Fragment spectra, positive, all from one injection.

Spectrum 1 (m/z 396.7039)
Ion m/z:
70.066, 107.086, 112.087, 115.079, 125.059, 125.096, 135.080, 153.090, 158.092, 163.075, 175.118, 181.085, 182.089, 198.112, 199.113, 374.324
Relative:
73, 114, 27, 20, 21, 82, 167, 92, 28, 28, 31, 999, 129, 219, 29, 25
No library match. No confident formula. Fragments with one fitting formula: 107.086 C8H11+, 70.066 C4H8N+. RT = 693 s

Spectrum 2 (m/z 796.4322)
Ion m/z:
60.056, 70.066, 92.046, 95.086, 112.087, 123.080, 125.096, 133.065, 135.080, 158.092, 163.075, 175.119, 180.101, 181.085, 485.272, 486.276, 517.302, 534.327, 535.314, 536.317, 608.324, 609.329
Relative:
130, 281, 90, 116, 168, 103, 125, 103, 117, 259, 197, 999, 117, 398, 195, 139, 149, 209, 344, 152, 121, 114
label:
-, C4H8N+, -, C7H11+, C5H10N3+, C8H11O+, C8H13O+, C9H9O+, C9H11O+, C6H12N3O2+, C10H11O2+, C6H15N4O2+, C8H12N4O+•, -, C20H41N2O11+, C18H40N5O10+, -, -, -, -, C35H46NO8+, C32H49O11+
C38H62N5O13+; most likely C38H61N5O13 as [M+H]+. No structure assigned. RT = 696 s

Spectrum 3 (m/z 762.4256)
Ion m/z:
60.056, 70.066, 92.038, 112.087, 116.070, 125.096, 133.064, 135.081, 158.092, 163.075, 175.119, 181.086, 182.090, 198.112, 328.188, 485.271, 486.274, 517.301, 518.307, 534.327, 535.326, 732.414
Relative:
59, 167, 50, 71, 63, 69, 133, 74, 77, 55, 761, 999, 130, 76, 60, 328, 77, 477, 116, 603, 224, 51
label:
-, C4H8N+, -, C5H10N3+, C5H10NO2+, C8H13O+, C9H9O+, C9H11O+, C6H12N3O2+, -, C6H15N4O2+, C10H13O3+, -, C10H16NO3+, C15H26N3O5+, C20H41N2O11+, -, -, C24H44N3O9+, -, -, -
Tentative composition C38H60N5O11+. RT = 699 s

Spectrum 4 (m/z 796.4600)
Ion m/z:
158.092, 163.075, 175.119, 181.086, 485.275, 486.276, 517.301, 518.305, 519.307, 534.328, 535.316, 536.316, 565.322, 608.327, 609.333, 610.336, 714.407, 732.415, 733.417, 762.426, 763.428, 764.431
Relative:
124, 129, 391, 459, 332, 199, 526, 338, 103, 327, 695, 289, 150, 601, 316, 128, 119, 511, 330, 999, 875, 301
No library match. No confident formula. Fragments with one fitting formula: 158.092 C6H12N3O2+. RT = 716 s

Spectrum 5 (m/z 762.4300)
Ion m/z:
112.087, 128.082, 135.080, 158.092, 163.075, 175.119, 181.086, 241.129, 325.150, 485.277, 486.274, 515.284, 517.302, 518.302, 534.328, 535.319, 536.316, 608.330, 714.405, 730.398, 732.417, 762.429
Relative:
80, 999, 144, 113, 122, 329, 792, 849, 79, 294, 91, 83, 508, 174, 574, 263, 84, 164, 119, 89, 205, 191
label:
C5H10N3+, C5H10N3O+, C9H11O+, C6H12N3O2+, C10H11O2+, C6H15N4O2+, C10H13O3+, C9H21O7+, C13H25O9+, -, -, -, -, -, -, C32H43N2O5+, C36H42NO3+, C29H46N5O9+, -, -, C37H58N5O10+, C38H60N5O11+ (precursor)
Tentative composition C38H60N5O11+. RT = 720 s

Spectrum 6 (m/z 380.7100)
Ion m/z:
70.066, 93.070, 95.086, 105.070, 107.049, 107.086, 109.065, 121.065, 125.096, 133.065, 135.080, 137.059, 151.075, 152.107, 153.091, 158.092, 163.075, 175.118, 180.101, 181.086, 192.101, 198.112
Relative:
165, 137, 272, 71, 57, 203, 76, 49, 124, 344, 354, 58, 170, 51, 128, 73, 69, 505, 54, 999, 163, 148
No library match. No confident formula. Fragments with one fitting formula: 158.092 C6H12N3O2+, 107.086 C8H11+, 107.049 C7H7O+, 105.070 C8H9+, 95.086 C7H11+, 93.070 C7H9+, 70.066 C4H8N+. Often a marker: 70.066 (proline immonium); isomers are possible. RT = 720 s

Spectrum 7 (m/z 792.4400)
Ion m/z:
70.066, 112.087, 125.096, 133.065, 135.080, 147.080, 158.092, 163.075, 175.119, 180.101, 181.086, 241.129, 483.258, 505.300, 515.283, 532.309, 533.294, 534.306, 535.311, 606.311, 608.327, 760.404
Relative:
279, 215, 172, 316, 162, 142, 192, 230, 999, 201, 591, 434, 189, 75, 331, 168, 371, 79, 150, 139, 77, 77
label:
C4H8N+, C5H10N3+, C8H13O+, C9H9O+, C9H11O+, C8H9N3+•, C6H12N3O2+, C10H11O2+, C6H15N4O2+, C10H14NO2+, C10H13O3+, C9H21O7+, -, -, C21H43N2O12+, C21H46N3O12+, -, -, -, C26H46N4O12+•, -, -
[M+H]+ of C39H61N5O12; best candidate, uncertain: 11-oxoonnamide A, C=C1CC(OC)(C(O)C(=O)NC2OCOC3C2OC(CC(=O)CCCC=CC=CC=CC(=O)NC(CCCNC(=N)N)C(=O)O)C(C)(C)C3OC)OC(C)C1C. A better scan would help confirm this. RT = 720 s.
Chance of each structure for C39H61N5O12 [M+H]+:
11-oxoonnamide A, C=C1CC(OC)(C(O)C(=O)NC2OCOC3C2OC(CC(=O)CCCC=CC=CC=CC(=O)NC(CCCNC(=N)N)C(=O)O)C(C)(C)C3OC)OC(C)C1C (58%)
something else (42%)

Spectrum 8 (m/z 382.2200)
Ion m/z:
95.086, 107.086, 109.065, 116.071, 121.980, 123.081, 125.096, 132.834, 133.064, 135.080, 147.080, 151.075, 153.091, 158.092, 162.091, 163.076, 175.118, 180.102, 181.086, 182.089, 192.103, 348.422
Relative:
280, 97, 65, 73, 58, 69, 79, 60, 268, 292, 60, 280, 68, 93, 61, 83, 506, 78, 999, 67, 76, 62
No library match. No confident formula. Fragments with one fitting formula: 158.092 C6H12N3O2+, 123.081 C8H11O+, 116.071 C5H10NO2+, 109.065 C7H9O+, 107.086 C8H11+, 95.086 C7H11+. RT = 722 s

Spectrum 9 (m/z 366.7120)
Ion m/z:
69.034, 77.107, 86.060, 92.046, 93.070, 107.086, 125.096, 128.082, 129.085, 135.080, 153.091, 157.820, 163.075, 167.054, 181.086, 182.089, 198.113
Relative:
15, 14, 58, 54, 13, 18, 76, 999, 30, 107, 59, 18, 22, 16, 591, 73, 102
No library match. No confident formula. Fragments with one fitting formula: 128.082 C5H10N3O+, 86.060 C4H8NO+. RT = 725 s

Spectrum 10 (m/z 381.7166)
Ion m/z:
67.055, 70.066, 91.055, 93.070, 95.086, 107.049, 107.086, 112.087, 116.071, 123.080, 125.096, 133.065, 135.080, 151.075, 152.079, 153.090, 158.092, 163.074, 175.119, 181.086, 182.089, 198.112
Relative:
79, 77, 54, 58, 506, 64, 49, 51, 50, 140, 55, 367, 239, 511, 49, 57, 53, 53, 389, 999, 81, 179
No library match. No confident formula. Fragments with one fitting formula: 112.087 C5H10N3+, 107.049 C7H7O+, 95.086 C7H11+, 93.070 C7H9+, 91.055 C7H7+, 70.066 C4H8N+, 67.055 C5H7+. RT = 728 s

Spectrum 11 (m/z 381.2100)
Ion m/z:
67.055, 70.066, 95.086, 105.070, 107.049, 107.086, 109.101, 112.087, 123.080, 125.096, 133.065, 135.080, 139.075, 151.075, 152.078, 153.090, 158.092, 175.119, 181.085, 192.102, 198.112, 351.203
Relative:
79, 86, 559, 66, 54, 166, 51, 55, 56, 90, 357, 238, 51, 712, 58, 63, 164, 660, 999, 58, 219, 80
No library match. No confident formula. Fragments with one fitting formula: 112.087 C5H10N3+, 109.101 C8H13+, 107.086 C8H11+, 107.049 C7H7O+, 105.070 C8H9+, 95.086 C7H11+, 70.066 C4H8N+, 67.055 C5H7+. RT = 728 s

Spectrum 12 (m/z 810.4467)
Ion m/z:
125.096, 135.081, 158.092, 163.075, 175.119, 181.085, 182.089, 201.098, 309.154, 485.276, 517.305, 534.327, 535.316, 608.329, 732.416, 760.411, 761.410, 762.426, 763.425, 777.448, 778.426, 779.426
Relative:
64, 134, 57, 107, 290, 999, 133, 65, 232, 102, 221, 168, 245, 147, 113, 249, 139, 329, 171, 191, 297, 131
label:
C8H13O+, C9H11O+, C6H12N3O2+, C10H11O2+, C6H15N4O2+, -, -, C7H13N4O3+, C13H25O8+, -, -, -, -, -, C34H60N4O13+•, C38H58N5O11+, -, -, -, -, C38H60N5O12+, -
C39H64N5O13+; most likely C39H63N5O13 as [M+H]+. No structure assigned. RT = 734 s.
Chance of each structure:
21,22-dihydroxyonnamide A3, C=C1CC(OC)(C(O)C(=O)NC2OCOC3C2OC(CC(O)CCCC(O)C(O)C=CC=CC(=O)NC(CCCNC(=N)N)C(=O)O)C(C)(C)C3OC)OC(C)C1C as [M+H-H2O]+ (11%)
C=C1CC(OC)(C(O)C(=O)NC2OCOC3C2OC(CC(O)CCCC2OC2C=CC=CC(=O)NC(CCCNC(=N)N)C(=O)O)C(C)(C)C3OC)OC(C)C1C as [M+H]+ (in silico) (3%)
something else (86%)

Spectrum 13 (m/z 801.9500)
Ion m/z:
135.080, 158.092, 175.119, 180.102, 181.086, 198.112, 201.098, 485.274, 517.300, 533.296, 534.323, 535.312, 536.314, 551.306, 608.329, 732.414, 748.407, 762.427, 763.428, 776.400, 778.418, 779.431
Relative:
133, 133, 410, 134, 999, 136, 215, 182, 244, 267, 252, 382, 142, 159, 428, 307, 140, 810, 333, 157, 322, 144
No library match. No confident formula. RT = 737 s

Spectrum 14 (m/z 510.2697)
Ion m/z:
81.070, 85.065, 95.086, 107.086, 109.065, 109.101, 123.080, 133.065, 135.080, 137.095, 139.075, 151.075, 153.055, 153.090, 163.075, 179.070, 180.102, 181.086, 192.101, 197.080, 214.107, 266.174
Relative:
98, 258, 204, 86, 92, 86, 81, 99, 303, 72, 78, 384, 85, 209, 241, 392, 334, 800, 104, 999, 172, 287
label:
C6H9+, C5H9O+, C7H11+, C8H11+, C7H9O+, C8H13+, C8H11O+, C9H9O+, C9H11O+, -, -, C9H11O2+, C8H9O3+, C9H13O2+, C10H11O2+, C10H11O3+, C10H14NO2+, C10H13O3+, -, C10H13O4+, -, -
Tentative composition C26H40NO9+. RT = 738 s

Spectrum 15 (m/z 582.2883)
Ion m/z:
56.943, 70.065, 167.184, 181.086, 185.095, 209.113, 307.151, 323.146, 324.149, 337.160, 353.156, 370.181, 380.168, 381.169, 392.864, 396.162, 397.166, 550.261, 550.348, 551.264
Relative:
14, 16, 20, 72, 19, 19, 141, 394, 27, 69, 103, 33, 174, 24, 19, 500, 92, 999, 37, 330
C27H45NNaO11+; most likely C27H45NO11 as [M+Na]+. No structure assigned. RT = 742 s

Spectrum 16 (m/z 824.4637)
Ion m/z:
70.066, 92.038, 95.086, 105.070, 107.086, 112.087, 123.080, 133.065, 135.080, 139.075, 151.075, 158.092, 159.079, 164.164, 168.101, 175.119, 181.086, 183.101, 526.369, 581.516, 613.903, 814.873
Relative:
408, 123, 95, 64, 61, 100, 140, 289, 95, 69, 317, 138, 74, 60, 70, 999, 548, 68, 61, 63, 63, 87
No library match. No confident formula. Fragments with one fitting formula: 112.087 C5H10N3+, 107.086 C8H11+, 105.070 C8H9+, 95.086 C7H11+, 70.066 C4H8N+. Often a marker: 70.066 (proline immonium); isomers are possible. RT = 744 s

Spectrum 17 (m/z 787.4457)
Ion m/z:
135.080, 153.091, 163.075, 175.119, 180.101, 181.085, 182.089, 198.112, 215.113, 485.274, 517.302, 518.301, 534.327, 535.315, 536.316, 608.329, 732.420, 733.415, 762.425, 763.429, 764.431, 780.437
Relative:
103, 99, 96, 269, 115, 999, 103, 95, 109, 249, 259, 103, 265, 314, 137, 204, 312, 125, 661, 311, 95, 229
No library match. No confident formula. Precursor loses 3 H2O to 733.415. RT = 753 s

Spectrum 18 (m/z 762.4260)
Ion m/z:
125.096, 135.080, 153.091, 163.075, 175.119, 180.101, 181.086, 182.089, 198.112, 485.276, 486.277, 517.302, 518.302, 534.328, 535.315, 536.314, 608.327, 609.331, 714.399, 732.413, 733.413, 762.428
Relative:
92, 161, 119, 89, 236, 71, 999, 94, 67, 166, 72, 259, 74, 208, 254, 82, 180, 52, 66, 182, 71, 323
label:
C8H13O+, C9H11O+, C9H13O2+, C10H11O2+, C6H15N4O2+, -, C10H13O3+, -, -, -, -, -, -, -, -, C31H42N3O5+, -, -, -, -, -, C38H60N5O11+ (precursor)
Tentative composition C38H60N5O11+. RT = 758 s

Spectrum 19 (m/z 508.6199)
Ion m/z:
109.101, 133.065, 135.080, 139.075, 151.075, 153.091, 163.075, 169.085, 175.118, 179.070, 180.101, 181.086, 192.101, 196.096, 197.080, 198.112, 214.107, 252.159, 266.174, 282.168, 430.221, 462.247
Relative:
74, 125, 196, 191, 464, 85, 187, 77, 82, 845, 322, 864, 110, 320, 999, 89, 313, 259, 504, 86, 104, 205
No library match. No confident formula. Fragments with one fitting formula: 109.101 C8H13+. RT = 759 s

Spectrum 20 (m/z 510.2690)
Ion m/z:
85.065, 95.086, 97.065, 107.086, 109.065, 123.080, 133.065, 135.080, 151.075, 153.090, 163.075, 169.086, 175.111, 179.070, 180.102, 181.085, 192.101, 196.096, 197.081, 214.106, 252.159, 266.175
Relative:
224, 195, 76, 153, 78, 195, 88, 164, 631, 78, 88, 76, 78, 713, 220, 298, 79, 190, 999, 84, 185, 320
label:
C5H9O+, C7H11+, C6H9O+, C8H11+, C7H9O+, C8H11O+, C9H9O+, C9H11O+, C9H11O2+, C9H13O2+, -, C9H13O3+, C12H15O+, C10H11O3+, C10H14NO2+, -, -, C10H14NO3+, C10H13O4+, -, -, C15H24NO3+
Tentative composition C26H40NO9+. RT = 766 s

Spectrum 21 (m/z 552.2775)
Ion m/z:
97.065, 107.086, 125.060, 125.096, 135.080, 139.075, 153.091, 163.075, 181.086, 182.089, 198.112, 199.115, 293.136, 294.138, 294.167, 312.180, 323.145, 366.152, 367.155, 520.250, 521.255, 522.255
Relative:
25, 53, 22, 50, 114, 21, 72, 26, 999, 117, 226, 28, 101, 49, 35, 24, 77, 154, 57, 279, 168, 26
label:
-, C8H11+, -, C8H13O+, C9H11O+, -, C9H13O2+, -, C10H13O3+, -, -, -, C14H22NaO5+, -, -, -, -, C16H25NNaO7+, -, -, -, -
Tentative composition C26H43NNaO10+. RT = 799 s

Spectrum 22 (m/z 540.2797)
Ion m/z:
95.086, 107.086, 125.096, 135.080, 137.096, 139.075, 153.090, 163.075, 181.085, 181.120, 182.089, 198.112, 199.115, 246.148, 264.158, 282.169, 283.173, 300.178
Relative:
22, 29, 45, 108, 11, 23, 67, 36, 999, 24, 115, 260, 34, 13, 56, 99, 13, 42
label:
-, -, C8H13O+, C9H11O+, -, -, C9H13O2+, -, C10H13O3+, -, -, -, -, -, -, -, -, -
Tentative composition C27H42NO10+. This ion alone may not settle the call. RT = 807 s

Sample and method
MS platform: Q Exactive
Preparation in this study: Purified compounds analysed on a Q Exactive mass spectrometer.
Method: Q Exactive
Run type: standard
Dataset: Theonella swinhoei standards
